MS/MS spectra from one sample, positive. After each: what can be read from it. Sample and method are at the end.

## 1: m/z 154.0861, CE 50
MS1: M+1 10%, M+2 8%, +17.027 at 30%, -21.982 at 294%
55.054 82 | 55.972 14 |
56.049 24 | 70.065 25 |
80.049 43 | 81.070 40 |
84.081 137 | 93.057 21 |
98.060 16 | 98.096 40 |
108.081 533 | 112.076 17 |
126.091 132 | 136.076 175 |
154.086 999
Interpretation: Likely formula C8H11NO2 ([M+H]+, ion C8H12NO2+). tR 100 s.
Annotated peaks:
- 154.086 C8H12NO2+ (precursor)
- 136.076 C8H10NO+ (loss of H2O)
- 126.091 C7H12NO+ (loss of CO)
- 108.081 C7H10N+ (loss of CH2O2)
- 98.096 C6H12N+ (loss of C2O2)
- 84.081 C5H10N+ (loss of C3H2O2)
- 81.070 C6H9+ (loss of C2H3NO2)
- 80.049 C5H6N+ (loss of C3H6O2)
- 70.065 C4H8N+ (loss of C4H4O2)
- 56.049 C3H6N+ (loss of C5H6O2)
- 55.054 C4H7+ (loss of C4H5NO2)
Candidates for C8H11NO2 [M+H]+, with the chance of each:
- 6,7,8,8a-tetrahydro-5H-indolizine-1,3-dione, O=C1CC(=O)N2CCCCC12 (10%)
- something else (90%)

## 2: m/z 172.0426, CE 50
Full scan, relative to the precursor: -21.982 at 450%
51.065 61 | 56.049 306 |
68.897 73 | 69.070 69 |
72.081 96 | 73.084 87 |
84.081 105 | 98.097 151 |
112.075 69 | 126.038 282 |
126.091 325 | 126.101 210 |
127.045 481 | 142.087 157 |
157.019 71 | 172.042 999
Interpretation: Best ion formula, uncertain: C7H10NO2S+. tR 99 s.
Annotated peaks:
- 172.042 C7H10NO2S+ (precursor)
- 157.019 C6H7NO2S+•
- 126.038 C6H8NS+ (loss of CH2O2)
- 112.075 C6H10NO+ (loss of COS)
- 84.081 C5H10N+ (loss of C2O2S)
- 72.081 C4H10N+ (loss of C3O2S)
- 69.070 C5H9+
- 56.049 C3H6N+

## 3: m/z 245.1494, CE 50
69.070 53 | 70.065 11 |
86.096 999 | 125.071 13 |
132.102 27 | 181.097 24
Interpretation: Likely formula C11H20N2O4 ([M+H]+, ion C11H21N2O4+). Class: Carboxylic acids and derivatives. The spectrum may be mixed. tR 99 s.
Annotated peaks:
- 86.096 C5H12N+
- 69.070 C5H9+

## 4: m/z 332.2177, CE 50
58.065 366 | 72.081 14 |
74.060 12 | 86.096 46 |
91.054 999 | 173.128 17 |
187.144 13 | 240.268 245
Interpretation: Likely formula C15H29N3O5 ([M+H]+, ion C15H30N3O5+). This scan alone may not settle the call. The spectrum may be mixed. tR 99 s.
Annotated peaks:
- 91.054 C7H7+
- 86.096 C5H12N+
- 58.065 C3H8N+
Candidates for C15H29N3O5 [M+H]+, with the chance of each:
- Ile-Thr-Val, CCC(C)C(N)C(=O)NC(C(=O)NC(C(=O)O)C(C)C)C(C)O (45%)
- Leu-Thr-Val, CC(C)CC(N)C(=O)NC(C(=O)NC(C(=O)O)C(C)C)C(C)O (7%)
- something else (48%)

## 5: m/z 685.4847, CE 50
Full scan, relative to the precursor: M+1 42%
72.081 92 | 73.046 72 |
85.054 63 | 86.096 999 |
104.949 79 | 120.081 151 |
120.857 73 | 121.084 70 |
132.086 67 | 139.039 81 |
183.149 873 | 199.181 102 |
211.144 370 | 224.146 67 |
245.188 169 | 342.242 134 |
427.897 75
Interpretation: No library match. No formula scored well. Low-mass fragments fit 139.039 C7H7O3+, 120.081 C8H10N+, 86.096 C5H12N+, 72.081 C4H10N+. tR 106 s.

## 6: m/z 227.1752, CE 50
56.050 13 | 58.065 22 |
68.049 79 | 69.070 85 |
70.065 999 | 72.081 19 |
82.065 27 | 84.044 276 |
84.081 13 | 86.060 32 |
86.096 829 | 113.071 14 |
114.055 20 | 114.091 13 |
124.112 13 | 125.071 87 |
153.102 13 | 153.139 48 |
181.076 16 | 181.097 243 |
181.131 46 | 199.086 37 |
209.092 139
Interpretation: Ion formula C12H23N2O2+; adduct and structure open. This scan alone may not settle the call. The spectrum may be mixed. tR 105 s.
Annotated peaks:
- 153.139 C9H17N2+ (loss of C3H6O2)
- 125.071 C6H9N2O+
- 86.096 C5H12N+
- 84.044 C4H6NO+
- 70.065 C4H8N+
- 69.070 C5H9+
- 68.049 C4H6N+

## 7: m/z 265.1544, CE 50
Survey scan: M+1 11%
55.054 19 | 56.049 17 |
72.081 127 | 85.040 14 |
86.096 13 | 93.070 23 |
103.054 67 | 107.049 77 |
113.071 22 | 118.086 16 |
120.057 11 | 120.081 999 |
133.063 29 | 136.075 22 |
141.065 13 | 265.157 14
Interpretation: Likely Phenylalanylvaline, CC(C)C(NC(=O)C(N)Cc1ccccc1)C(=O)O or a close isomer (C14H20N2O3, [M+H]+). tR 106 s.
Annotated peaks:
- 265.157 C14H21N2O3+ (precursor)
- 120.081 C8H10N+
- 107.049 C7H7O+
- 103.054 C8H7+
- 72.081 C4H10N+
Candidates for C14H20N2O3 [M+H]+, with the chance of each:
- Phenylalanylvaline, CC(C)C(NC(=O)C(N)Cc1ccccc1)C(=O)O (78%)
- something else (22%)

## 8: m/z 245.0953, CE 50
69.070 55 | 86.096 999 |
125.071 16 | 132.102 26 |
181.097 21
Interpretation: Likely formula C10H16N2O3S ([M+H]+, ion C10H17N2O3S+). Class: Carboxylic acids and derivatives. The spectrum may be mixed. tR 100 s.
Annotated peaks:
- 86.096 C5H12N+
- 69.070 C5H9+
Candidates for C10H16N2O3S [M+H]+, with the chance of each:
- Cyclo(L-Pro-OMet), C[S+]([O-])CCC1NC(=O)C2CCCN2C1=O (15%)
- something else (85%)

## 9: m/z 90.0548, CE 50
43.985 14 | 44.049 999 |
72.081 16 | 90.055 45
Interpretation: Likely formula C3H7NO2 ([M+H]+, ion C3H8NO2+). tR 101 s.
Annotated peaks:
- 90.055 C3H8NO2+ (precursor)
- 44.049 C2H6N+ (loss of CH2O2)
Candidates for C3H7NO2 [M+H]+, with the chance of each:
- Alanine, CC(N)C(=O)O (34%)
- Sarcosine, CNCC(=O)O (4%)
- beta-Alanine, NCCC(=O)O (3%)
- something else (59%)

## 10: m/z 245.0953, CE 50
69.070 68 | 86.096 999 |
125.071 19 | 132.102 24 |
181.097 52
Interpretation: Likely formula C10H16N2O3S ([M+H]+, ion C10H17N2O3S+). Class: Carboxylic acids and derivatives. The spectrum may be mixed. tR 104 s.
Annotated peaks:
- 181.097 C9H13N2O2+ (loss of CH4OS)
- 86.096 C5H12N+
- 69.070 C5H9+
Candidates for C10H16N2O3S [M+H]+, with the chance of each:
- Cyclo(L-Pro-OMet), C[S+]([O-])CCC1NC(=O)C2CCCN2C1=O (15%)
- something else (85%)

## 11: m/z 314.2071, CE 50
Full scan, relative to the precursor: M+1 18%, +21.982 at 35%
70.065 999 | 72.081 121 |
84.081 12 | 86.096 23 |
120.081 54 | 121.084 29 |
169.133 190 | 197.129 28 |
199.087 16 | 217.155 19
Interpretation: Tentatively Pro-Val-Val, CC(C)C(NC(=O)C(NC(=O)C1CCCN1)C(C)C)C(=O)O or a related isomer (C15H27N3O4, [M+H]+). tR 105 s.
Annotated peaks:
- 169.133 C9H17N2O+
- 120.081 C8H10N+
- 72.081 C4H10N+
- 70.065 C4H8N+
Candidates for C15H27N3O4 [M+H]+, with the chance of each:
- Pro-Val-Val, CC(C)C(NC(=O)C(NC(=O)C1CCCN1)C(C)C)C(=O)O (67%)
- something else (33%)

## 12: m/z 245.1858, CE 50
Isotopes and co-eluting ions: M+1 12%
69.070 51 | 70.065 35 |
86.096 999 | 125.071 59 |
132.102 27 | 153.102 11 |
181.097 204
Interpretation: Tentatively H-Leu-Ile-OH, CCC(C)C(NC(=O)C(N)CC(C)C)C(=O)O or a related isomer (C12H24N2O3, [M+H]+). tR 103 s.
Annotated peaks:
- 125.071 C6H9N2O+
- 86.096 C5H12N+
- 69.070 C5H9+

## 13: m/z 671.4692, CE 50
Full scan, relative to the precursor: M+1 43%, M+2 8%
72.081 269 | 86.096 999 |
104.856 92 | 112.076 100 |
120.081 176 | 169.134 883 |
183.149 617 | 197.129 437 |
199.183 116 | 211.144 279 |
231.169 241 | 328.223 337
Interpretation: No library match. Candidate ion formulas, none certain: C33H63N6O8+ (91% of fragment height). Low-mass fragments fit 169.134 C9H17N2O+, 120.081 C8H10N+, 112.076 C6H10NO+, 86.096 C5H12N+, 72.081 C4H10N+. tR 105 s.

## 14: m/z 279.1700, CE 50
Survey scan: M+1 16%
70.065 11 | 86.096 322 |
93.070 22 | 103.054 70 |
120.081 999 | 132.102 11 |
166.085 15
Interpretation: Tentatively H-Phe-Leu-OH, CC(C)CC(NC(=O)C(N)Cc1ccccc1)C(=O)O or a related isomer (C15H22N2O3, [M+H]+). Class: Carboxylic acids and derivatives. tR 104 s.
Annotated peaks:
- 120.081 C8H10N+
- 103.054 C8H7+
- 86.096 C5H12N+

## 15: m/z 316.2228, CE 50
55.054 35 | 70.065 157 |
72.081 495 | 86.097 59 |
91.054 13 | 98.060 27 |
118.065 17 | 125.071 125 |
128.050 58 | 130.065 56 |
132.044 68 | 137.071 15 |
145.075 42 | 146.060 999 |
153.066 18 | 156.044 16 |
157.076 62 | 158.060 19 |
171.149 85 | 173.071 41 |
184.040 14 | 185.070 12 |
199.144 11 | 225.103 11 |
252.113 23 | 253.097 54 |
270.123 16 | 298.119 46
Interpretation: Likely formula C15H29N3O4 ([M+H]+, ion C15H30N3O4+). The spectrum may be mixed. tR 102 s.
Annotated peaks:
- 173.071 C10H9N2O+
- 171.149 C9H19N2O+
- 157.076 C10H9N2+
- 146.060 C9H8NO+
- 145.075 C9H9N2+
- 132.044 C8H6NO+
- 130.065 C9H8N+
- 128.050 C9H6N+
- 125.071 C6H9N2O+
- 86.097 C5H12N+
- 72.081 C4H10N+
- 70.065 C4H8N+
Candidates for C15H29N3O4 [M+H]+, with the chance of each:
- CC(C)C(N)C(=O)NC(C(=O)NC(C(=O)O)C(C)C)C(C)C (10%)
- something else (90%)

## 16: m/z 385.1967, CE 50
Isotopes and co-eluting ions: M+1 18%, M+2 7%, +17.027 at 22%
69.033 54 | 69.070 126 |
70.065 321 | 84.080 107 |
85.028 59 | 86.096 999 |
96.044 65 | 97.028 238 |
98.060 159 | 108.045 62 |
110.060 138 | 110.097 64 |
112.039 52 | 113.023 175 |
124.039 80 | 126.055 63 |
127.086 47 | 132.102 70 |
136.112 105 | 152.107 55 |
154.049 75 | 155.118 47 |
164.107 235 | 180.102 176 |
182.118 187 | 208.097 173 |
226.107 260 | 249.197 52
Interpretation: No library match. Candidate ion formulas, none certain: C18H29N2O7+ (100% of fragment height). The first would be C18H28N2O7 as [M+H]+. If C18H29N2O7+: main product ions: 226.107 C11H16NO4+, 208.097 C11H14NO3+, 182.118 C10H16NO2+, 180.102 C10H14NO2+, 164.107 C10H14NO+, 155.118 C8H15N2O+, 154.049 C7H8NO3+, 152.107 C9H14NO+, 136.112 C9H14N+, 132.102 C6H14NO2+, 127.086 C6H11N2O+, 126.055 C6H8NO2+, 124.039 C6H6NO2+, 113.023 C5H5O3+, 112.039 C5H6NO2+, 110.097 C7H12N+, 110.060 C6H8NO+, 108.045 C6H6NO+, 98.060 C5H8NO+, 97.028 C5H5O2+, 96.044 C5H6NO+, 86.096 C5H12N+, 85.028 C4H5O2+, 84.080 C5H10N+, 70.065 C4H8N+, 69.070 C5H9+, 69.033 C4H5O+. Neutral losses: C8H13NO5 to 182.118. tR 105 s.

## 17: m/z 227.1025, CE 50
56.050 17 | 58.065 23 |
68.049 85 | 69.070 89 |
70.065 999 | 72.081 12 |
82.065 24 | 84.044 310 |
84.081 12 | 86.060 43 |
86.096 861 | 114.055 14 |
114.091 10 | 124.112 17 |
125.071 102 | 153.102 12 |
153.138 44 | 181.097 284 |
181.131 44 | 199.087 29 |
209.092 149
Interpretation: Tentatively Cyclo(Pro-Glu), O=C(O)CCC1NC(=O)C2CCCN2C1=O or a related isomer (C10H14N2O4, [M+H]+). The spectrum may be mixed. tR 105 s.
Annotated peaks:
- 209.092 C10H13N2O3+ (loss of H2O)
- 181.097 C9H13N2O2+ (loss of CH2O2)
- 125.071 C6H9N2O+
- 86.096 C5H12N+
- 86.060 C4H8NO+
- 84.044 C4H6NO+
- 70.065 C4H8N+
- 69.070 C5H9+
- 68.049 C4H6N+
Candidates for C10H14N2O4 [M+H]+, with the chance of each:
- Cyclo(Pro-Glu), O=C(O)CCC1NC(=O)C2CCCN2C1=O (60%)
- CC(C(=O)O)N1CC(=O)N2CCCC2C1=O (4%)
- something else (36%)

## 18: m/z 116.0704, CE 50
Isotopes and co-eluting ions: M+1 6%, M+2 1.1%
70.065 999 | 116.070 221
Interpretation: Likely formula C5H9NO2 ([M+H]+, ion C5H10NO2+). This scan alone may not settle the call. tR 103 s.
Annotated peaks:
- 116.070 C5H10NO2+ (precursor)
- 70.065 C4H8N+ (loss of CH2O2)
Candidates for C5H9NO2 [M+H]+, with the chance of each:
- Proline, O=C(O)C1CCCN1 (33%)
- something else (67%)

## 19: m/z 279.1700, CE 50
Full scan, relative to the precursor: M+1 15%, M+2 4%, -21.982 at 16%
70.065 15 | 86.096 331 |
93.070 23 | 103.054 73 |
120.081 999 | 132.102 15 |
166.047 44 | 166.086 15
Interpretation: Tentatively H-Phe-Leu-OH, CC(C)CC(NC(=O)C(N)Cc1ccccc1)C(=O)O or a related isomer (C15H22N2O3, [M+H]+). tR 100 s.
Annotated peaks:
- 120.081 C8H10N+
- 103.054 C8H7+
- 86.096 C5H12N+

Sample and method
Organism or sample type: Escherichia coli
Acquired on: Thermo Orbitrap Exploris 240
Dose: 4x MIC
Time: 0 h
Strain: clinical isolate
Material: culture supernatant
Title: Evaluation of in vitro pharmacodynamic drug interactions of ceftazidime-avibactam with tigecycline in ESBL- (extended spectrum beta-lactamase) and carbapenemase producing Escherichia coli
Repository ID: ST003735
